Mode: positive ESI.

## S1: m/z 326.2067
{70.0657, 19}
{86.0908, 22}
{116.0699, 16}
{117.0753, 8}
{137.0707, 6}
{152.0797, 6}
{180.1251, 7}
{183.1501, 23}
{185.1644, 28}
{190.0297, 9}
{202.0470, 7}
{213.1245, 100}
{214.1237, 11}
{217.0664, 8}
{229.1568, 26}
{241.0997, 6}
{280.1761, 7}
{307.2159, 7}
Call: Tentatively Ile-Pro-Pro, CCC(C)C(N)C(=O)N1CCCC1C(=O)N1CCCC1C(=O)O or a related isomer (C16H27N3O4, [M+H]+). Likely class: Polypeptides. (p = 0.51). Eluted at 127 s.
Chance of each structure for C16H27N3O4 [M+H]+: Ile-Pro-Pro, CCC(C)C(N)C(=O)N1CCCC1C(=O)N1CCCC1C(=O)O: 0.37; Leu-Pro-Pro, CC(C)CC(N)C(=O)N1CCCC1C(=O)N1CCCC1C(=O)O: 0.30; other: 0.33
Peaks: 70.0657 = C4H8N+; 116.0699 = C5H10NO2+; 137.0707 = C7H9N2O+; 183.1501 = C10H19N2O+; 185.1644 = C10H21N2O+; 213.1245 = C10H17N2O3+; 214.1237 = C14H16NO+

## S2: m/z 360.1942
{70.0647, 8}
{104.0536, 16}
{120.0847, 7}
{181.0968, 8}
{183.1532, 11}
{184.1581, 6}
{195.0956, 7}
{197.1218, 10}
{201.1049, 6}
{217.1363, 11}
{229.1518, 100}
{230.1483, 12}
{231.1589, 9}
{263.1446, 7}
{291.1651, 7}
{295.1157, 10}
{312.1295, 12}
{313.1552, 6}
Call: Likely formula C16H29N3O4S ([M+H]+, ion C16H30N3O4S+). (p = 0.74). Eluted at 140 s.
Chance of each structure for C16H29N3O4S [M+H]+: Met-Pro-Ile, CCC(C)C(NC(=O)C1CCCN1C(=O)C(N)CCSC)C(=O)O: 0.39; Met-Pro-Leu, CSCCC(N)C(=O)N1CCCC1C(=O)NC(CC(C)C)C(=O)O: 0.08; CSCCC(N)C(=O)NCC1CCC(C(=O)NC(C)C(=O)O)CC1: 0.04; other: 0.49
Peaks: 70.0647 = C4H8N+; 104.0536 = C4H10NS+; 120.0847 = C5H14NS+; 181.0968 = C9H13N2O2+; 195.0956 = C10H15N2S+; 201.1049 = C9H17N2OS+; 217.1363 = C10H21N2OS+; 230.1483 = C10H20N3O3+; 291.1651 = C14H27O4S+ (C2H3N3 lost); 313.1552 = C15H25N2O3S+ (CH5NO lost)

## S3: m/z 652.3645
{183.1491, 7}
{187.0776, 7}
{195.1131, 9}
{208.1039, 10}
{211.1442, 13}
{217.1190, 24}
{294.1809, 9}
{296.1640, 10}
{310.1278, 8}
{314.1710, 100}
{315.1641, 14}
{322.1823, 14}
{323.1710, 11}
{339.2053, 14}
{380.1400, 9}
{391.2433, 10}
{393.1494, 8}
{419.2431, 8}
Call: Tentative composition C30H50N7O9+. This scan alone may not settle the call. (p = 0.65). Eluted at 133 s.
Peaks: 183.1491 = C10H19N2O+; 195.1131 = C10H15N2O2+; 208.1039 = C5H14N5O4+; 211.1442 = C11H19N2O2+; 294.1809 = C15H24N3O3+; 380.1400 = C12H22N5O9+; 393.1494 = C16H21N6O6+

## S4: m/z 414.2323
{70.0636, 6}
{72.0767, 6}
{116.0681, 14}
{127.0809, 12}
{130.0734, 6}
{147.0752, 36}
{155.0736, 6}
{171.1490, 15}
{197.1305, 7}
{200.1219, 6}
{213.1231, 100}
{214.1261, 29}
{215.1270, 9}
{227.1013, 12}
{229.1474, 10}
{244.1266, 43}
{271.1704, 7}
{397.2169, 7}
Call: Likely formula C18H31N5O6 ([M+H]+, ion C18H32N5O6+). This scan alone may not settle the call. (p = 0.89). Eluted at 120 s.
Chance of each structure for C18H31N5O6 [M+H]+: CCC(C)C(NC(=O)CN)C(=O)N1CCCC1C(=O)NC(CCC(N)=O)C(=O)O (in silico): 0.09; CC(C)CC(NC(=O)CN)C(=O)N1CCCC1C(=O)NC(CCC(N)=O)C(=O)O (in silico): 0.08; other: 0.83
Peaks: 70.0636 = C4H8N+; 171.1490 = C9H19N2O+; 213.1231 = C10H17N2O3+; 227.1013 = C10H15N2O4+

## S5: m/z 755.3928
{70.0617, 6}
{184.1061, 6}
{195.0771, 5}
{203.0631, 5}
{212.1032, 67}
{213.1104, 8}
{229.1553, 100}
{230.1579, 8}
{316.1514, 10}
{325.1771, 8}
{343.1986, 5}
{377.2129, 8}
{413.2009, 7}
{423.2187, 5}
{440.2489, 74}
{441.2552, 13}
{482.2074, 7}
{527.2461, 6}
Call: Likely formula C33H54N8O12 ([M+H]+, ion C33H55N8O12+). (p = 0.85). Eluted at 158 s.
Peaks: 195.0771 = C9H11N2O3+; 212.1032 = C9H14N3O3+; 229.1553 = C11H21N2O3+

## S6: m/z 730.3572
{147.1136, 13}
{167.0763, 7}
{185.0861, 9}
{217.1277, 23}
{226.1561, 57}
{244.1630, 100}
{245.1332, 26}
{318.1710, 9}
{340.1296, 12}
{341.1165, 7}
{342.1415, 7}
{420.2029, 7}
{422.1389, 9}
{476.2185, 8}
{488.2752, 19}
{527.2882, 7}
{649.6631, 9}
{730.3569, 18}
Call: Tentative composition C35H52N7O8S+. This scan alone may not settle the call. (p = 0.63). Eluted at 165 s.
Chance of each structure for C35H51N7O8S [M+H]+: CSCCC(NC(=O)C1CCC(=O)N1)C(=O)N1CCCC1C(=O)NC(Cc1ccccc1)C(=O)N1CCCC1C(=O)NC(CCCCN)C(=O)O (in silico): 0.12; other: 0.88
Peaks: 147.1136 = C6H15N2O2+; 226.1561 = C11H20N3O2+; 244.1630 = C11H22N3O3+; 730.3569 = C35H52N7O8S+ precursor

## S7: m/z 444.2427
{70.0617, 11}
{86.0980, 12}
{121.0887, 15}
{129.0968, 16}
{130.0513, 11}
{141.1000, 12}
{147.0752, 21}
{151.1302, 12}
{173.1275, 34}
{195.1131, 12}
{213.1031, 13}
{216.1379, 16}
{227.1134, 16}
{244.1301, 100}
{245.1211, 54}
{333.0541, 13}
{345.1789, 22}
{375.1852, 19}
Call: Likely formula C19H33N5O7 ([M+H]+, ion C19H34N5O7+). This scan alone may not settle the call. (p = 0.86). Eluted at 121 s.
Chance of each structure for C19H33N5O7 [M+H]+: CC(C)C(NC(=O)C(N)C(C)O)C(=O)N1CCCC1C(=O)NC(CCC(N)=O)C(=O)O (in silico): 0.06; CCC(C)C(NC(=O)C(N)CO)C(=O)N1CCCC1C(=O)NC(CCC(N)=O)C(=O)O (in silico): 0.04; other: 0.90
Peaks: 86.0980 = C5H12N+; 130.0513 = C5H8NO3+; 147.0752 = C5H11N2O3+; 173.1275 = C8H17N2O2+; 195.1131 = C10H15N2O2+; 213.1031 = C13H13N2O+; 216.1379 = C14H18NO+; 244.1301 = C10H18N3O4+; 345.1789 = C14H25N4O6+ (C5H9NO lost); 375.1852 = C15H27N4O7+ (C4H7N lost)

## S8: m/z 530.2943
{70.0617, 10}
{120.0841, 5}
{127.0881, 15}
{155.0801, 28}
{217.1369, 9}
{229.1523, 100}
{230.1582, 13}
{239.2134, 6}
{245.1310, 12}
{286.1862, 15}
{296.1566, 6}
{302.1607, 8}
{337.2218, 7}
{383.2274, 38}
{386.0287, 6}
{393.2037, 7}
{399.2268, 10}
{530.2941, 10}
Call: Tentative composition C27H40N5O6+. This scan alone may not settle the call. (p = 0.62). Eluted at 162 s.
Chance of each structure for C27H39N5O6 [M+H]+: CCC(C)C(NC(=O)C1CCCN1C(=O)CNC(=O)C1CCCN1C(=O)C(N)Cc1ccccc1)C(=O)O: 0.20; CC(C)CC(NC(=O)C1CCCN1C(=O)CNC(=O)C1CCCN1C(=O)C(N)Cc1ccccc1)C(=O)O (in silico): 0.04; other: 0.76
Peaks: 127.0881 = C6H11N2O+; 229.1523 = C11H21N2O3+; 239.2134 = C14H27N2O+; 286.1862 = C12H24N5O3+; 296.1566 = C9H22N5O6+; 337.2218 = C17H29N4O3+; 530.2941 = C27H40N5O6+ precursor

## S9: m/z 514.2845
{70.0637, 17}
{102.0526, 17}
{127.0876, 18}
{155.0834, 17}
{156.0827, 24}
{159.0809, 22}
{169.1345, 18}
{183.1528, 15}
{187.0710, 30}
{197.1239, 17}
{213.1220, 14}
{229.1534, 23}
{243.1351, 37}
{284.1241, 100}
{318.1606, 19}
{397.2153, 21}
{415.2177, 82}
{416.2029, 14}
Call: Tentative composition C23H40N5O8+. This scan alone may not settle the call. (p = 0.71). Eluted at 139 s.
Peaks: 70.0637 = C4H8N+; 127.0876 = C6H11N2O+; 155.0834 = C7H11N2O2+; 159.0809 = C11H11O+; 169.1345 = C9H17N2O+; 187.0710 = C7H11N2O4+; 197.1239 = C5H17N4O4+; 229.1534 = C11H21N2O3+; 284.1241 = C12H18N3O5+; 318.1606 = C8H24N5O8+; 415.2177 = C18H31N4O7+ (C5H9NO lost); 416.2029 = C18H30N3O8+ (C5H10N2 lost)

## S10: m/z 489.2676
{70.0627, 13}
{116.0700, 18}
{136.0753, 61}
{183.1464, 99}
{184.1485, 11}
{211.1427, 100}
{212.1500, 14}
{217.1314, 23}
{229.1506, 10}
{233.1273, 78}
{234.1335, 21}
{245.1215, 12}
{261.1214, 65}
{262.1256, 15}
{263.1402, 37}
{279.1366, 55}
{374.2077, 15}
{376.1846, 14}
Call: Tentatively CC(C)CC(N)C(=O)N1CCCC1C(=O)NC(Cc1ccc(O)cc1)C(=O)N1CCCC1C(=O)O or a related isomer (C25H36N4O6, [M+H]+). (p = 0.52). Eluted at 151 s.
Chance of each structure for C25H36N4O6 [M+H]+: CC(C)CC(N)C(=O)N1CCCC1C(=O)NC(Cc1ccc(O)cc1)C(=O)N1CCCC1C(=O)O: 0.38; CCC(C)C(N)C(=O)N1CCCC1C(=O)NC(Cc1ccc(O)cc1)C(=O)N1CCCC1C(=O)O (in silico): 0.06; other: 0.56
Peaks: 116.0700 = C5H10NO2+; 136.0753 = C8H10NO+; 211.1427 = C11H19N2O2+; 233.1273 = C13H17N2O2+; 245.1215 = C9H17N4O4+; 374.2077 = C20H28N3O4+; 376.1846 = C19H26N3O5+

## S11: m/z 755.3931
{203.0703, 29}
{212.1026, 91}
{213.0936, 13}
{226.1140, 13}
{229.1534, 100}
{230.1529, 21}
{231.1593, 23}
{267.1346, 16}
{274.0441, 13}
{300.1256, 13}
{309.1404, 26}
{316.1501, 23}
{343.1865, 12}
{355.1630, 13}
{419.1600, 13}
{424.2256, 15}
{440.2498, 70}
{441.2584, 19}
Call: Likely formula C33H54N8O12 ([M+H]+, ion C33H55N8O12+). This scan alone may not settle the call. (p = 0.82). Eluted at 160 s.
Peaks: 203.0703 = C12H11O3+; 212.1026 = C9H14N3O3+; 226.1140 = C5H16N5O5+; 230.1529 = C15H20NO+

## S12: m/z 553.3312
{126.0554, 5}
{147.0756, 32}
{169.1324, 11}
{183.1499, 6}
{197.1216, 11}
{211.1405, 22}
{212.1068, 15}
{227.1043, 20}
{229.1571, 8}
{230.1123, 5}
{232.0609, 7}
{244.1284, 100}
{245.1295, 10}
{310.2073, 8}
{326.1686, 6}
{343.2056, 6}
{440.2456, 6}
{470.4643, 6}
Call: Likely formula C26H44N6O7 ([M+H]+, ion C26H45N6O7+). This scan alone may not settle the call. (p = 0.85). Eluted at 133 s.
Chance of each structure for C26H44N6O7 [M+H]+: CC(C)CC(N)C(=O)N1CCCC1C(=O)NC(C(=O)N1CCCC1C(=O)NC(CCC(N)=O)C(=O)O)C(C)C: 0.39; CCC(C)C(N)C(=O)N1CCCC1C(=O)NC(C(=O)N1CCCC1C(=O)NC(CCC(N)=O)C(=O)O)C(C)C (in silico): 0.05; other: 0.56
Peaks: 126.0554 = C6H8NO2+; 147.0756 = C5H11N2O3+; 169.1324 = C9H17N2O+; 183.1499 = C10H19N2O+; 211.1405 = C6H19N4O4+; 212.1068 = C14H14NO+; 230.1123 = C9H16N3O4+; 244.1284 = C10H18N3O4+; 310.2073 = C11H28N5O5+; 440.2456 = C20H34N5O6+

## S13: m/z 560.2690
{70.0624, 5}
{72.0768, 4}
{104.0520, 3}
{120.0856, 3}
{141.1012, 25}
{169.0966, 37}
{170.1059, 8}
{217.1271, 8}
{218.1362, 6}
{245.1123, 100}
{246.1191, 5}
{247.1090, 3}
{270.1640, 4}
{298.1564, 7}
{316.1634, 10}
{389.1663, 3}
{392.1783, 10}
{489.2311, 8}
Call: Likely CC(N)C(=O)N1CCCC1C(=O)NC(Cc1ccccc1)C(=O)N1CCCC1C(=O)NC(CCC(=O)O)C(=O)O or a close isomer (C27H37N5O8, [M+H]+). (p = 0.75). Eluted at 145 s.
Chance of each structure for C27H37N5O8 [M+H]+: CC(N)C(=O)N1CCCC1C(=O)NC(Cc1ccccc1)C(=O)N1CCCC1C(=O)NC(CCC(=O)O)C(=O)O: 0.75; other: 0.25
Peaks: 141.1012 = C7H13N2O+; 169.0966 = C8H13N2O2+; 217.1271 = C8H17N4O3+; 245.1123 = C10H17N2O5+; 246.1191 = C8H16N5O4+; 270.1640 = C9H24N3O6+; 489.2311 = C24H33N4O7+ (C3H5NO lost)

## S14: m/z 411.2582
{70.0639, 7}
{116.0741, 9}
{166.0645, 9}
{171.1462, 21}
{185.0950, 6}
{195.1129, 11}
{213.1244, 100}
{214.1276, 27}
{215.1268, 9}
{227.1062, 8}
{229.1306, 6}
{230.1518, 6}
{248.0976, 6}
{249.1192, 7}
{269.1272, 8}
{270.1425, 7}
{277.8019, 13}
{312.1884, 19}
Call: Tentatively CC(C)C(N)C(=O)NC(C(=O)N1CCCC1C(=O)N1CCCC1C(=O)O)C(C)C or a related isomer (C20H34N4O5, [M+H]+). This scan alone may not settle the call. (p = 0.57). Eluted at 127 s.
Chance of each structure for C20H34N4O5 [M+H]+: CC(C)C(N)C(=O)NC(C(=O)N1CCCC1C(=O)N1CCCC1C(=O)O)C(C)C: 0.57; other: 0.43
Peaks: 70.0639 = C4H8N+; 166.0645 = C12H8N+; 185.0950 = C13H13O+; 195.1129 = C10H15N2O2+; 213.1244 = C10H17N2O3+; 229.1306 = C9H17N4O3+; 249.1192 = C8H17N4O5+; 269.1272 = C11H17N4O4+; 270.1425 = C12H20N3O4+; 312.1884 = C15H26N3O4+ (C5H9NO lost)

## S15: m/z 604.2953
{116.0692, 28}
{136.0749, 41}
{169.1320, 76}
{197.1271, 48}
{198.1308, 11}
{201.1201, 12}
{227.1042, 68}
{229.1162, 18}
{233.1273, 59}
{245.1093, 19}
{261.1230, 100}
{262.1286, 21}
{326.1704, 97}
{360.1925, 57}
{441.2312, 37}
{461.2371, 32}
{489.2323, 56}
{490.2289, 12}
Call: Likely beta-casochemotide-1, CC(C)C(NC(=O)C1CCCN1C(=O)C(N)Cc1ccc(O)cc1)C(=O)NC(CCC(=O)O)C(=O)N1CCCC1C(=O)O or a close isomer (C29H41N5O9, [M+H]+). Likely class: Polypeptides. (p = 0.73). Eluted at 141 s.
Chance of each structure for C29H41N5O9 [M+H]+: beta-casochemotide-1, CC(C)C(NC(=O)C1CCCN1C(=O)C(N)Cc1ccc(O)cc1)C(=O)NC(CCC(=O)O)C(=O)N1CCCC1C(=O)O: 0.73; other: 0.27
Peaks: 136.0749 = C8H10NO+; 233.1273 = C13H17N2O2+; 261.1230 = C14H17N2O3+; 461.2371 = C23H33N4O6+; 489.2323 = C24H33N4O7+

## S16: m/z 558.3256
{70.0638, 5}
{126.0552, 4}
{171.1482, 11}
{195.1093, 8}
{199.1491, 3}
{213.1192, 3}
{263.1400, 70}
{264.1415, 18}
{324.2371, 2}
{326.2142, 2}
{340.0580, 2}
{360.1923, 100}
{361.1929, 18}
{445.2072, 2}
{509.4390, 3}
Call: Likely CC(C)C(N)C(=O)NC(C(=O)N1CCCC1C(=O)N1CCCC1C(=O)NC(Cc1ccccc1)C(=O)O)C(C)C or a close isomer (C29H43N5O6, [M+H]+). Likely class: Polypeptides. (p = 0.77). Eluted at 166 s.
Chance of each structure for C29H43N5O6 [M+H]+: CC(C)C(N)C(=O)NC(C(=O)N1CCCC1C(=O)N1CCCC1C(=O)NC(Cc1ccccc1)C(=O)O)C(C)C: 0.77; other: 0.23
Peaks: 70.0638 = C4H8N+; 171.1482 = C9H19N2O+; 195.1093 = C5H15N4O4+; 360.1923 = C19H26N3O4+

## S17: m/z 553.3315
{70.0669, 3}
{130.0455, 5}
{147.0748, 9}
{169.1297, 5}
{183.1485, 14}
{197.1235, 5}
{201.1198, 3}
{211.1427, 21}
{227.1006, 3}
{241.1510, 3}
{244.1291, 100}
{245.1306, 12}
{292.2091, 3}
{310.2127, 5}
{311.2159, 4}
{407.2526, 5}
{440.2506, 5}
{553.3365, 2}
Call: Tentatively CC(C)CC(N)C(=O)N1CCCC1C(=O)NC(C(=O)N1CCCC1C(=O)NC(CCC(N)=O)C(=O)O)C(C)C or a related isomer (C26H44N6O7, [M+H]+). (p = 0.52). Eluted at 135 s.
Chance of each structure for C26H44N6O7 [M+H]+: CC(C)CC(N)C(=O)N1CCCC1C(=O)NC(C(=O)N1CCCC1C(=O)NC(CCC(N)=O)C(=O)O)C(C)C: 0.52; CCC(C)C(N)C(=O)N1CCCC1C(=O)NC(C(=O)N1CCCC1C(=O)NC(CCC(N)=O)C(=O)O)C(C)C (in silico): 0.07; other: 0.41
Peaks: 183.1485 = C10H19N2O+; 197.1235 = C5H17N4O4+; 244.1291 = C10H18N3O4+; 310.2127 = C16H28N3O3+; 553.3365 = C26H45N6O7+ precursor

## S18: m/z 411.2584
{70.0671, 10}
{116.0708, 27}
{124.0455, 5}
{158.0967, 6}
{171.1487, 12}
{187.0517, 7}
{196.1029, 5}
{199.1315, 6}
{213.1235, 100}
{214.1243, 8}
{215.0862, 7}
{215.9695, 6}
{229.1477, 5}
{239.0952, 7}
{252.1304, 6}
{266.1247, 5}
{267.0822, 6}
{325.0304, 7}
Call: Tentatively CC(C)C(N)C(=O)NC(C(=O)N1CCCC1C(=O)N1CCCC1C(=O)O)C(C)C or a related isomer (C20H34N4O5, [M+H]+). This scan alone may not settle the call. (p = 0.57). Eluted at 129 s.
Chance of each structure for C20H34N4O5 [M+H]+: CC(C)C(N)C(=O)NC(C(=O)N1CCCC1C(=O)N1CCCC1C(=O)O)C(C)C: 0.57; CC(C)C(N)C(=O)N1CCCC1C(=O)OC(=O)C1CCCN1C(=O)C(N)C(C)C: 0.05; other: 0.38
Peaks: 116.0708 = C5H10NO2+; 158.0967 = C11H12N+; 171.1487 = C9H19N2O+; 187.0517 = C10H7N2O2+; 213.1235 = C10H17N2O3+; 215.0862 = C17H11+

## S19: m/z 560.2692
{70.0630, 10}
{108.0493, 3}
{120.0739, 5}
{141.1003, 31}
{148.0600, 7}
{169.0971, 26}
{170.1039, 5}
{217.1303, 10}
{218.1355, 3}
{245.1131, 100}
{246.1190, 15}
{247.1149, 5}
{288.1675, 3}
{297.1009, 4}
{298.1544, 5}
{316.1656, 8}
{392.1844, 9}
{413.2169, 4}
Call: Likely CC(N)C(=O)N1CCCC1C(=O)NC(Cc1ccccc1)C(=O)N1CCCC1C(=O)NC(CCC(=O)O)C(=O)O or a close isomer (C27H37N5O8, [M+H]+). (p = 0.75). Eluted at 143 s.
Chance of each structure for C27H37N5O8 [M+H]+: CC(N)C(=O)N1CCCC1C(=O)NC(Cc1ccccc1)C(=O)N1CCCC1C(=O)NC(CCC(=O)O)C(=O)O: 0.75; other: 0.25
Peaks: 169.0971 = C8H13N2O2+; 170.1039 = C6H12N5O+; 217.1303 = C8H17N4O3+; 245.1131 = C10H17N2O5+; 316.1656 = C17H22N3O3+

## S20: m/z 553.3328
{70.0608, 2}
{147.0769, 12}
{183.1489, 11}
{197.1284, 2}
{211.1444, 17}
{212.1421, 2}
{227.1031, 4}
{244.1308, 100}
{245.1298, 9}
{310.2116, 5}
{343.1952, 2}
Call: Tentatively CC(C)CC(N)C(=O)N1CCCC1C(=O)NC(C(=O)N1CCCC1C(=O)NC(CCC(N)=O)C(=O)O)C(C)C or a related isomer (C26H44N6O7, [M+H]+). (p = 0.54). Eluted at 137 s.
Chance of each structure for C26H44N6O7 [M+H]+: CC(C)CC(N)C(=O)N1CCCC1C(=O)NC(C(=O)N1CCCC1C(=O)NC(CCC(N)=O)C(=O)O)C(C)C: 0.54; CCC(C)C(N)C(=O)N1CCCC1C(=O)NC(C(=O)N1CCCC1C(=O)NC(CCC(N)=O)C(=O)O)C(C)C (in silico): 0.07; other: 0.39
Peaks: 147.0769 = C5H11N2O3+; 183.1489 = C10H19N2O+; 211.1444 = C11H19N2O2+

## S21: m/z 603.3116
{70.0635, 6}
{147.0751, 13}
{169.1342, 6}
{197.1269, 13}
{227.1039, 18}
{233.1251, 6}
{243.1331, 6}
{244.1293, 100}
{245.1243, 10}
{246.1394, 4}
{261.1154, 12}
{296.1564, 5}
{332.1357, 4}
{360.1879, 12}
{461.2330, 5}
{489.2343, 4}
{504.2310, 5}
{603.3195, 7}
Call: Likely formula C29H42N6O8 ([M+H]+, ion C29H43N6O8+). (p = 0.74). Eluted at 133 s.
Chance of each structure for C29H42N6O8 [M+H]+: CC(C)C(N)C(=O)N1CCCC1C(=O)NC(Cc1ccc(O)cc1)C(=O)N1CCCC1C(=O)NC(CCC(N)=O)C(=O)O: 0.48; CC(C)C(NC(=O)C1CCCN1)C(=O)NC(Cc1ccc(O)cc1)C(=O)NC(CCC(N)=O)C(=O)N1CCCC1C(=O)O (in silico): 0.03; other: 0.49
Peaks: 70.0635 = C4H8N+; 169.1342 = C9H17N2O+; 233.1251 = C8H17N4O4+; 244.1293 = C10H18N3O4+; 245.1243 = C9H17N4O4+; 296.1564 = C9H22N5O6+; 489.2343 = C24H33N4O7+; 504.2310 = C25H34N3O8+ (C4H9N3 lost); 603.3195 = C29H43N6O8+ precursor

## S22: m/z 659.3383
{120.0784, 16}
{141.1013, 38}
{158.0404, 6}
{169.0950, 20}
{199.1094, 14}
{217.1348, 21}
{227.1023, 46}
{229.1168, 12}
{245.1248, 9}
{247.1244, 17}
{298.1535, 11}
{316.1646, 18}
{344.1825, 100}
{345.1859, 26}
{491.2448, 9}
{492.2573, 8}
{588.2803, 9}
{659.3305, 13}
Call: Likely formula C32H46N6O9 ([M+H]+, ion C32H47N6O9+). Likely class: Carboxylic acids and derivatives. This scan alone may not settle the call. (p = 0.93). Eluted at 168 s.
Chance of each structure for C32H46N6O9 [M+H]+: CC(N)C(=O)N1CCCC1C(=O)NC(Cc1ccccc1)C(=O)N1CCCC1C(=O)NC(CCC(=O)O)C(=O)NC(C(=O)O)C(C)C (in silico): 0.21; other: 0.79
Peaks: 141.1013 = C7H13N2O+; 217.1348 = C13H17N2O+; 245.1248 = C9H17N4O4+; 247.1244 = C17H15N2+; 588.2803 = C32H38N5O6+ (H9NO3 lost)

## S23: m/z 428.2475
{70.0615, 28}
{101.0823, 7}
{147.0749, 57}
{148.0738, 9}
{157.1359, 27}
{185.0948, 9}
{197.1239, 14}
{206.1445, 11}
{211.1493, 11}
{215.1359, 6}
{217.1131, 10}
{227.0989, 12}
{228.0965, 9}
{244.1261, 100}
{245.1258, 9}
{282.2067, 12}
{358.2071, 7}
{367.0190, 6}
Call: Likely formula C19H33N5O6 ([M+H]+, ion C19H34N5O6+). This scan alone may not settle the call. (p = 0.80). Eluted at 116 s.
Chance of each structure for C19H33N5O6 [M+H]+: CCC(C)C(NC(=O)C(C)N)C(=O)N1CCCC1C(=O)NC(CCC(N)=O)C(=O)O (in silico): 0.09; CC(C)CC(NC(=O)C(C)N)C(=O)N1CCCC1C(=O)NC(CCC(N)=O)C(=O)O (in silico): 0.06; other: 0.85
Peaks: 197.1239 = C5H17N4O4+; 211.1493 = C16H19+; 227.0989 = C5H15N4O6+; 244.1261 = C5H18N5O6+; 245.1258 = C9H17N4O4+; 282.2067 = C16H28NO3+; 358.2071 = C15H28N5O5+ (C4H6O lost)

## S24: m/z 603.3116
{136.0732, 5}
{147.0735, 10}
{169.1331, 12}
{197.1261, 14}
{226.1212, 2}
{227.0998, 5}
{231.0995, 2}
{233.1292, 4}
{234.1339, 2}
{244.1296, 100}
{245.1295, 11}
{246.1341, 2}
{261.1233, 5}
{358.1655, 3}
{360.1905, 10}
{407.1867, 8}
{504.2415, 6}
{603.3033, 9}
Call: Likely CC(C)C(N)C(=O)N1CCCC1C(=O)NC(Cc1ccc(O)cc1)C(=O)N1CCCC1C(=O)NC(CCC(N)=O)C(=O)O or a close isomer (C29H42N6O8, [M+H]+). Likely class: Polypeptides. (p = 0.79). Eluted at 131 s.
Chance of each structure for C29H42N6O8 [M+H]+: CC(C)C(N)C(=O)N1CCCC1C(=O)NC(Cc1ccc(O)cc1)C(=O)N1CCCC1C(=O)NC(CCC(N)=O)C(=O)O: 0.79; other: 0.21
Peaks: 169.1331 = C9H17N2O+; 227.0998 = C5H15N4O6+; 233.1292 = C13H17N2O2+; 244.1296 = C10H18N3O4+; 261.1233 = C14H17N2O3+; 504.2415 = C24H34N5O7+ (C5H9NO lost)

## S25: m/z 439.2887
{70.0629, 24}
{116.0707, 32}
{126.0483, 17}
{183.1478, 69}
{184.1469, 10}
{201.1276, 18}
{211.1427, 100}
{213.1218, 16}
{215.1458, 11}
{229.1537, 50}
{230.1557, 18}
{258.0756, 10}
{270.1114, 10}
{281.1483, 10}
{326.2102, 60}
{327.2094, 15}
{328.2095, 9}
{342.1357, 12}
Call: Likely formula C22H38N4O5 ([M+H]+, ion C22H39N4O5+). This scan alone may not settle the call. (p = 0.73). Eluted at 150 s.
Peaks: 116.0707 = C5H10NO2+; 183.1478 = C10H19N2O+; 201.1276 = C14H17O+; 211.1427 = C11H19N2O2+; 229.1537 = C11H21N2O3+; 270.1114 = C11H16N3O5+; 281.1483 = C14H21N2O4+; 327.2094 = C20H27N2O2+; 328.2095 = C17H30NO5+

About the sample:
Species: Pseudomonas aeruginosa
Acquired on: microTOF LC
Study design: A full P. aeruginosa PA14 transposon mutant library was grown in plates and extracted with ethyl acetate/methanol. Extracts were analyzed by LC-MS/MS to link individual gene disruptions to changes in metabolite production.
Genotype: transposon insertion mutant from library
Strain: PA14
Extract: ethyl acetate/methanol
Study: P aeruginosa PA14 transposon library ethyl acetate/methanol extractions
Tags: proteomics
Repository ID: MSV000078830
